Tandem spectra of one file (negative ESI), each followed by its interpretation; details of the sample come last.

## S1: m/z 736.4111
68.9955 -> I=29 [CF3-]; 112.9857 -> I=100 [C2F3O2-]; 736.4125 -> I=18 [precursor]
Annotation?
C34H57F3N5O9-; most likely C32H57N5O7 as [M+CF3COO]-. No structure assigned. Class: Peptidomimetics. Another ion of the same compound would help confirm this.

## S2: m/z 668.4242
88.0403 -> I=21 [C3H6NO2-]; 327.2038 -> I=20 [C15H27N4O4-]; 622.4191 -> I=100 [C32H56N5O7- (loss of CH2O2)]
What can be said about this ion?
Tentative composition C33H58N5O9-.

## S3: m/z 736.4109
68.9956 -> I=100 [CH2NaO2-]; 112.9857 -> I=92 [C2H2NaO4-]
Identity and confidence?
The ion is C34H59N5NaO11-. Another ion of the same compound would help confirm this.

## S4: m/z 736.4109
68.9955 -> I=100 [CH2NaO2-]; 112.9857 -> I=98 [C2H2NaO4-]
Annotation?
The ion is C34H59N5NaO11-. Another ion of the same compound would help confirm this.

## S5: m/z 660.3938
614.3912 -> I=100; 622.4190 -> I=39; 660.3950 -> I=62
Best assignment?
Tentative composition C32H57ClN5O7-. What was isolated is the M+2 isotope of that ion.

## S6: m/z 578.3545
99.0088 -> I=7 [C4H3O3-]; 253.2539 -> I=15 [C17H33O-]; 578.3544 -> I=100 [precursor]
Best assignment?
C28H52NO11-; most likely C28H53NO11 as [M-H]-. No structure assigned. This scan alone may not settle the call.

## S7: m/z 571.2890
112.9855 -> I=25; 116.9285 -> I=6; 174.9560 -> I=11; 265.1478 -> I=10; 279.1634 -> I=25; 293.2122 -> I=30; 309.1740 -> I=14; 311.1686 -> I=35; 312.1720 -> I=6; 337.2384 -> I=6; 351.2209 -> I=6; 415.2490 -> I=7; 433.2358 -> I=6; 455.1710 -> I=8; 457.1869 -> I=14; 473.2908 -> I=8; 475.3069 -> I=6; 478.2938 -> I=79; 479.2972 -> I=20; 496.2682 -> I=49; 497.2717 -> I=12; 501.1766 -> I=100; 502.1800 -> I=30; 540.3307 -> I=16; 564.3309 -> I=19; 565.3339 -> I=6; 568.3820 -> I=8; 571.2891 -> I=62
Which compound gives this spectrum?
The ion is C25H48O12P-. This scan alone may not settle the call.

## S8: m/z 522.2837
78.9589 -> I=56 [O3P-]; 152.9960 -> I=100 [C3H6O5P-]; 435.2513 -> I=32 [C21H40O7P- (loss of C3H5NO2)]
What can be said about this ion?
[M-H]- of LPS 18:1, C24H46NO9P.

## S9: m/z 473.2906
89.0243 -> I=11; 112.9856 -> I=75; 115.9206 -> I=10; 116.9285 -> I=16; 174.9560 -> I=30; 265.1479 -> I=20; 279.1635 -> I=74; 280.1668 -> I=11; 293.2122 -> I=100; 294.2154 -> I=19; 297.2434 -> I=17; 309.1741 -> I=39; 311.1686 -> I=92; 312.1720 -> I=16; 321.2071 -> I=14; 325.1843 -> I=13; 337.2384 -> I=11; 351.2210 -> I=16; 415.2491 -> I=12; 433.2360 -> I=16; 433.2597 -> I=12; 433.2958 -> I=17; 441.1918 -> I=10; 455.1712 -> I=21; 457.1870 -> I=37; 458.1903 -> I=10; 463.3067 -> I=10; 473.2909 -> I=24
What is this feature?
The ion is C28H41O6-. This scan alone may not settle the call. Some main peaks are unassigned, so the spectrum may be mixed.

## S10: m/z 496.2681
78.9589 -> I=26 [O3P-]; 152.9960 -> I=100 [C3H6O5P-]; 409.2364 -> I=74 [C19H38O7P- (loss of C3H5NO2)]; 496.2681 -> I=100 [precursor]
Best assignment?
Likely the lipid LPS 16:0 (C22H44NO9P, [M-H]-).

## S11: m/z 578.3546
99.0088 -> I=5 [C4H3O3-]; 101.0244 -> I=5 [C4H5O3-]; 253.2540 -> I=7 [C17H33O-]; 340.2857 -> I=10 [C20H38NO3-]; 398.2920 -> I=5 [C22H40NO5-]; 578.3546 -> I=100 [precursor]
Annotation?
C28H52NO11-; most likely C28H53NO11 as [M-H]-. No structure assigned.

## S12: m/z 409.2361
78.9590 -> I=25 [O3P-]; 152.9960 -> I=100 [C3H6O5P-]; 409.2358 -> I=75 [precursor]
Best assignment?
Likely the lipid LPA 16:0 (C19H39O7P, [M-H]-).

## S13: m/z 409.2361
78.9589 -> I=26 [O3P-]; 152.9957 -> I=100 [C3H6O5P-]; 409.2357 -> I=79 [precursor]
Identity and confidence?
Likely the lipid LPA 16:0 (C19H39O7P, [M-H]-).

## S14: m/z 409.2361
78.9589 -> I=26 [O3P-]; 152.9960 -> I=100 [C3H6O5P-]; 409.2364 -> I=75 [precursor]
Annotation?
Likely the lipid LPA 16:0 (C19H39O7P, [M-H]-).

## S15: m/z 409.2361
78.9589 -> I=25 [O3P-]; 152.9959 -> I=100 [C3H6O5P-]; 409.2361 -> I=75 [precursor]
Identity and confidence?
Likely the lipid LPA 16:0 (C19H39O7P, [M-H]-).

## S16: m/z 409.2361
78.9589 -> I=27 [O3P-]; 152.9960 -> I=100 [C3H6O5P-]; 409.2358 -> I=73 [precursor]
Identity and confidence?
Likely the lipid LPA 16:0 (C19H39O7P, [M-H]-).

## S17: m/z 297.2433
157.0871 -> I=7 [C8H13O3-]; 279.2329 -> I=8 [C18H31O2- (loss of H2O)]; 297.2435 -> I=100 [precursor]
Best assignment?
The ion is C18H33O3-. Class: Fatty Acyls. Possibly formed in the source.

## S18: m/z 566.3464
281.2487 -> I=100 [C18H33O2-]; 506.3252 -> I=74 [C25H49NO7P- (loss of C2H4O2)]; 566.3472 -> I=29 [precursor]
Best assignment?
C27H53NO9P-; most likely C26H52NO7P as [M+HCOO]-. No structure assigned. Class: Glycerophospholipids.

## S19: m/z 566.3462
78.9589 -> I=10 [O3P-]; 281.2487 -> I=100 [C18H33O2-]; 506.3253 -> I=64 [C25H49NO7P- (loss of C2H4O2)]
Identity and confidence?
C27H53NO9P-; most likely C26H52NO7P as [M+HCOO]-. No structure assigned. Class: Glycerophospholipids.
